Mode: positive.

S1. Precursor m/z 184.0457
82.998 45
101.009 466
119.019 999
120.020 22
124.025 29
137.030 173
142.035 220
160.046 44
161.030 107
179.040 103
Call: Reads as magnesium adduct ion (MgC6H10NO4+). Collision energy 27.5.

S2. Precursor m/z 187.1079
56.050 127 C3H6N+
56.966 81
97.077 216 C5H9N2+ loss of C3H6O3
98.976 71
101.072 88 C4H9N2O+ loss of C4H6O2
102.055 120 C4H8NO2+ loss of C4H7NO
123.092 92 C7H11N2+ loss of CH2O2 + H2O
141.102 152 C7H13N2O+ loss of CH2O2
169.097 62 C8H13N2O2+ loss of H2O
187.108 999 C8H15N2O3+ precursor
Call: Likely formula C8H14N2O3 ([M+H]+, ion C8H15N2O3+). Collision energy 27.5.

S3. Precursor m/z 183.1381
69.034 341 C4H5O+
69.071 448 C5H9+
81.071 999 C6H9+
95.086 287 C7H11+ loss of C4H8O2
99.081 416 C6H11O+ loss of C5H8O
109.065 223 C7H9O+ loss of C4H10O
121.101 319 C9H13+ loss of C2H6O2
123.117 210 C9H15+ loss of C2H4O2
139.112 219 C9H15O+ loss of C2H4O
183.138 331 C11H19O2+ precursor
Call: Likely formula C11H18O2 ([M+H]+, ion C11H19O2+). Collision energy 27.5.

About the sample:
Source given for the study: Amorpha fruticosa
Instrument: Q Exactive
Project: Reference metabolome of Amorpha fruticosa, several tissues, redundant spectra removed
